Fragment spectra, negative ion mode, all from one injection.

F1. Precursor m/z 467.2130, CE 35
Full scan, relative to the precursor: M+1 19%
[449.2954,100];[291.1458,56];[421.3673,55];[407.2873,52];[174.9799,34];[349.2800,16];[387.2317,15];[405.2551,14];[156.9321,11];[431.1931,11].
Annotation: Ion formula probably C20H35O12-. Some main peaks are unassigned, so the spectrum may be mixed. RT = 49.7 min

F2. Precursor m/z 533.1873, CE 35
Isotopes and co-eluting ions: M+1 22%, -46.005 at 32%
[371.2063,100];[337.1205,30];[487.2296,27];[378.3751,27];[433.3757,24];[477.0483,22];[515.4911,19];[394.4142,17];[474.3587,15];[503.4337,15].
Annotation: Ion formula probably C23H33O14-. Some main peaks are unassigned, so the spectrum may be mixed. RT = 44.2 min

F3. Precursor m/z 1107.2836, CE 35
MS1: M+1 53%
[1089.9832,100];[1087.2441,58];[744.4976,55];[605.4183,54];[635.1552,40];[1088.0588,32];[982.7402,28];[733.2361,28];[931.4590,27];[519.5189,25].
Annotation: Ion formula probably C49H55O29-. Some main peaks are unassigned, so the spectrum may be mixed. RT = 48.6 min

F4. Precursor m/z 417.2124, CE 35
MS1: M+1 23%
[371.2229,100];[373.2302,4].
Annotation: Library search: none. Ranked ion formulas (unconfirmed): C25H29N4S- (score 0.09, explains 67%). RT = 46.7 min

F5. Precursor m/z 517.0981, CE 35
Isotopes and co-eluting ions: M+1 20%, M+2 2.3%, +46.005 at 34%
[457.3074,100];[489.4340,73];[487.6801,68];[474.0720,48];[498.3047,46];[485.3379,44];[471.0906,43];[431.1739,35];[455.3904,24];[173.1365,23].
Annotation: Ion formula probably C24H21O13-. This scan alone may not settle the call. Some main peaks are unassigned, so the spectrum may be mixed. RT = 49.9 min

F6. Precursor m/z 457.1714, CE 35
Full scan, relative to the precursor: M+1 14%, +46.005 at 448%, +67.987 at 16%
[293.0887,100] = C11H17O9-;[397.1616,34];[439.3242,32];[163.1334,31] = C8H19O3-;[438.4361,18];[377.3170,13];[148.8142,12];[442.2970,11];[233.1486,11];[294.9517,10].
Annotation: Ion formula probably C21H29O11-. RT = 44.6 min.
Ranked candidates for C21H30O11 [M-H]-: 2-Methoxy-4-allylphenyl 6-O-apio-furanosyl-glucopyranoside, C=CCc1ccc(OC2OC(COC3OCC(O)(CO)C3O)C(O)C(O)C2O)c(OC)c1 0.20 | not listed 0.80

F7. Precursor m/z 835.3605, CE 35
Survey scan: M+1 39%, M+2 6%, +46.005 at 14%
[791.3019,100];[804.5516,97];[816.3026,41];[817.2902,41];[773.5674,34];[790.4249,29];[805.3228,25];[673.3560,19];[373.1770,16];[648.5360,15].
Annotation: Ion formula probably C38H59O20-. Some main peaks are unassigned, so the spectrum may be mixed. RT = 44.2 min

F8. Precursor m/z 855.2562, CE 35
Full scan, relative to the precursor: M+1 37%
[383.1658,100] = C26H23O3-;[766.3511,13];[810.6298,8];[836.1417,8];[674.7435,5];[426.9982,5];[643.5692,5];[707.2780,4];[522.2969,4];[679.2332,4].
Annotation: Ion formula probably C38H47O22-. RT = 48.6 min

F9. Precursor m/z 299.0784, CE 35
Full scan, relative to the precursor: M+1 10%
[255.0889,100] = C13H11N4O2- (CO2 lost);[239.0800,54];[240.1475,16];[256.1044,6];[212.0447,5];[284.1082,4];[257.0643,3].
Annotation: Ion formula probably C14H11N4O4-. RT = 43.8 min

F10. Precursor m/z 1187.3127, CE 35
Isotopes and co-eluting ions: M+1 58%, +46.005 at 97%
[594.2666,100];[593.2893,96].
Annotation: Ion formula probably C54H59O30-. This ion alone may not settle the call. Some main peaks are unassigned, so the spectrum may be mixed. RT = 46.5 min

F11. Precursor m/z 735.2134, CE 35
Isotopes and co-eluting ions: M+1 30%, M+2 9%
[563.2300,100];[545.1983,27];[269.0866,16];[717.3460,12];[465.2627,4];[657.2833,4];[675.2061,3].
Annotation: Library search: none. Ranked ion formulas (unconfirmed): C26H45N2O18P2- (score 0.18, explains 79%). RT = 47.4 min

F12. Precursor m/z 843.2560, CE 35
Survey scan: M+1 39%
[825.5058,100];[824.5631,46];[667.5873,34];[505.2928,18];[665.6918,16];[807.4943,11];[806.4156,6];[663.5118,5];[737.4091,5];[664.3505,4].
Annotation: Ion formula probably C37H47O22-. Some main peaks are unassigned, so the spectrum may be mixed. RT = 45.2 min

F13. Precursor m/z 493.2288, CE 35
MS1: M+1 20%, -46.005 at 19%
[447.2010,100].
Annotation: Ion formula probably C22H37O12-. This ion alone may not settle the call. Some main peaks are unassigned, so the spectrum may be mixed. RT = 49.4 min

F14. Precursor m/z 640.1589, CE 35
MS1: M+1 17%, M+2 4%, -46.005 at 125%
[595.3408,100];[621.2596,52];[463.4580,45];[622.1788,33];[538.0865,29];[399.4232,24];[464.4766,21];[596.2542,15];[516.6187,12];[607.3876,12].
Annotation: Ion formula probably C28H31O17-. The selected precursor is its M+1 isotope peak. RT = 46.5 min

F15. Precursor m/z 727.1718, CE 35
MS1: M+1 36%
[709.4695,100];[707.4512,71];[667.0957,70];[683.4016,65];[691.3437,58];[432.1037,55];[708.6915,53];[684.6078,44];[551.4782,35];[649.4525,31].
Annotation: Ion formula probably C31H35O20-. Some main peaks are unassigned, so the spectrum may be mixed. RT = 46.6 min

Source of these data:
Listed for the study as a whole: Petroselinum crispum, blank sample
Mass spectrometer: LTQ-FT (Thermo Fisher Scientific)
Run details: treatment: cultivation shelf grown, 34S labeled; cultivar: Paramount; organism: Petroselinum crispum
Study: LC-MS analysis of parsley
Repository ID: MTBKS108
